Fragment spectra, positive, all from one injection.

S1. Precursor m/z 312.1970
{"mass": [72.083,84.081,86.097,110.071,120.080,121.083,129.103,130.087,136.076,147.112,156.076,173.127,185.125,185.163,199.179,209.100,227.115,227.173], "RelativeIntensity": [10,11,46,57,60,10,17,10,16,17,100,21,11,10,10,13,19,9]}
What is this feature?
By mass alone: 136.076 C8H10NO+, 110.071 C5H8N3+. Formula: undetermined. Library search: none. RT = 2.6 min

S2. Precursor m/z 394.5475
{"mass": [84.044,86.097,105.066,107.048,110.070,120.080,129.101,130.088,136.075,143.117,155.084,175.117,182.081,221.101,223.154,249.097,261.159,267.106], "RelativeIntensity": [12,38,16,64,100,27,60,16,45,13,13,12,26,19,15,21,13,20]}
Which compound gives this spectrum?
By mass alone: 136.075 C8H10NO+, 110.070 C5H8N3+, 86.097 C5H12N+, 84.044 C4H6NO+. Formula: undetermined. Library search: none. RT = 2.6 min

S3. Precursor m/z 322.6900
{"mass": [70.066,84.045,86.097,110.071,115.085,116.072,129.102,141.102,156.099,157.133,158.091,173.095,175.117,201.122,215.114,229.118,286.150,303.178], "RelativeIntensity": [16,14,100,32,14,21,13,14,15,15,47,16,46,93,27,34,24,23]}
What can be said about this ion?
By mass alone: 86.097 C5H12N+, 84.045 C4H6NO+. Formula: undetermined. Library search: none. RT = 2.6 min

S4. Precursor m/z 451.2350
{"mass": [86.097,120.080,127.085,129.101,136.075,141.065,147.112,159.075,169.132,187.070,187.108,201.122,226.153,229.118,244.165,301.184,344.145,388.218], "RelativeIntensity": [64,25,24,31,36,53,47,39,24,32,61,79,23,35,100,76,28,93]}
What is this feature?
By mass alone: 159.075 C6H11N2O3+, 141.065 C6H9N2O2+, 86.097 C5H12N+. Formula: undetermined. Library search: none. RT = 2.6 min

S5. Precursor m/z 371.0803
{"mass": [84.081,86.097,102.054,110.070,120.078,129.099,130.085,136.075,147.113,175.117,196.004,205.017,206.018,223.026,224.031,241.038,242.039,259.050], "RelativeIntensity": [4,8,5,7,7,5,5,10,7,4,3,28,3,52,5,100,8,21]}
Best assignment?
Reads as metal adduct ion. A better scan would help confirm this. Confidence 0.77. RT = 2.6 min

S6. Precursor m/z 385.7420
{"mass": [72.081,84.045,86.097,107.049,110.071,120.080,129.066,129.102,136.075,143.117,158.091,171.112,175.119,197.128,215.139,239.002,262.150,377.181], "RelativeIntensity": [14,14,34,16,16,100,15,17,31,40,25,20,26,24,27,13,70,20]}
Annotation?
By mass alone: 129.066 C5H9N2O2+, 107.049 C7H7O+, 86.097 C5H12N+, 84.045 C4H6NO+, 72.081 C4H10N+. Formula: undetermined. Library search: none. RT = 2.7 min

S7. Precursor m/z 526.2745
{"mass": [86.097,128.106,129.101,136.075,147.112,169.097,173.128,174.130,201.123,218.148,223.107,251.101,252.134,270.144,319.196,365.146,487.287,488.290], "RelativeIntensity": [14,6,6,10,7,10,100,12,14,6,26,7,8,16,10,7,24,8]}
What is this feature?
By mass alone: 86.097 C5H12N+. Formula: undetermined. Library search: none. RT = 2.7 min

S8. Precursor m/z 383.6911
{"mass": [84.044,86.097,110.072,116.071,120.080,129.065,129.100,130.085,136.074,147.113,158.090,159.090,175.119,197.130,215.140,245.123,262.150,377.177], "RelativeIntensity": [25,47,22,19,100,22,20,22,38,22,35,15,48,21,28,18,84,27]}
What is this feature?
By mass alone: 129.065 C5H9N2O2+, 116.071 C5H10NO2+, 86.097 C5H12N+, 84.044 C4H6NO+. Formula: undetermined. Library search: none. RT = 2.7 min

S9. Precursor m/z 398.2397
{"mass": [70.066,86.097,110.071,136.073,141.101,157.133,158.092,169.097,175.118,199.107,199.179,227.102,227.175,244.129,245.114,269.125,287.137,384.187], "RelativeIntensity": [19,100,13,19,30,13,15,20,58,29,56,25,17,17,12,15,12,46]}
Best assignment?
By mass alone: 158.092 C6H12N3O2+, 157.133 C8H17N2O+, 86.097 C5H12N+, 70.066 C4H8N+. Ranked ion formulas (unconfirmed): C18H32N5O5+ (score 0.15, explains 86%). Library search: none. RT = 2.7 min

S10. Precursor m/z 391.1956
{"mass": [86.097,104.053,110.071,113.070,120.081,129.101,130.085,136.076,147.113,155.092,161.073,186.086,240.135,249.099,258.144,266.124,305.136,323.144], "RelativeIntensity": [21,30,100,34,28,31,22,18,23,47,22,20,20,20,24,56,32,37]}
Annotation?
By mass alone: 155.092 C6H11N4O+, 136.076 C8H10NO+, 113.070 C5H9N2O+, 86.097 C5H12N+. Formula: undetermined. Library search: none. RT = 2.7 min

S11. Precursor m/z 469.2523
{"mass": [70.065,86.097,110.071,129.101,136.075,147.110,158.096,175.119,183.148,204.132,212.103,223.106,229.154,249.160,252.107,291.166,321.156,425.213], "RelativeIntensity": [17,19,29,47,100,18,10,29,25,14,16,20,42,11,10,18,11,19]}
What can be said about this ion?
By mass alone: 158.096 C11H12N+, 136.075 C8H10NO+, 110.071 C5H8N3+, 86.097 C5H12N+, 70.065 C4H8N+. Formula: undetermined. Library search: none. RT = 2.7 min

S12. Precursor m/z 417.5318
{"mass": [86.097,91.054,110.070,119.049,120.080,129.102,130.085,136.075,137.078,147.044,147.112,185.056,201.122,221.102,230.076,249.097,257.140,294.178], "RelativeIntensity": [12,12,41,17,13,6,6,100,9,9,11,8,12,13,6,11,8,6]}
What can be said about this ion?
By mass alone: 110.070 C5H8N3+, 91.054 C7H7+, 86.097 C5H12N+. Formula: undetermined. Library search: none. RT = 2.7 min

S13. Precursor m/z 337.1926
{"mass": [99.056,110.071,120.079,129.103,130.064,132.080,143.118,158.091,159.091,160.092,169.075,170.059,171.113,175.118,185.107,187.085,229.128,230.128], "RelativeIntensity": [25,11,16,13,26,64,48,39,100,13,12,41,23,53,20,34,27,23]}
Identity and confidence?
By mass alone: 159.091 C10H11N2+, 143.118 C7H15N2O+, 132.080 C9H10N+, 130.064 C9H8N+, 110.071 C5H8N3+, 99.056 C4H7N2O+. Formula: undetermined. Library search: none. RT = 2.7 min

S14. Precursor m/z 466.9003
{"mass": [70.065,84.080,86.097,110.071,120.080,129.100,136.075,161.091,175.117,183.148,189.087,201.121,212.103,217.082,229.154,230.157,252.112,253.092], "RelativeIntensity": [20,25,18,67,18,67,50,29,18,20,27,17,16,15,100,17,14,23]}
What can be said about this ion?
By mass alone: 161.091 C6H13N2O3+, 136.075 C8H10NO+, 86.097 C5H12N+, 84.080 C5H10N+, 70.065 C4H8N+. Formula: undetermined. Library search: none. RT = 2.7 min

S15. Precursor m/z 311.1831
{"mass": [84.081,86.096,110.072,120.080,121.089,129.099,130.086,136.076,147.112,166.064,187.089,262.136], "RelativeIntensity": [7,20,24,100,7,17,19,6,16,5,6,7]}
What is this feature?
By mass alone: 136.076 C8H10NO+, 130.086 C6H12NO2+, 86.096 C5H12N+, 84.081 C5H10N+. Formula: undetermined. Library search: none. RT = 2.7 min

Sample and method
Sample origin: Mus musculus
Instrument: impact
Method: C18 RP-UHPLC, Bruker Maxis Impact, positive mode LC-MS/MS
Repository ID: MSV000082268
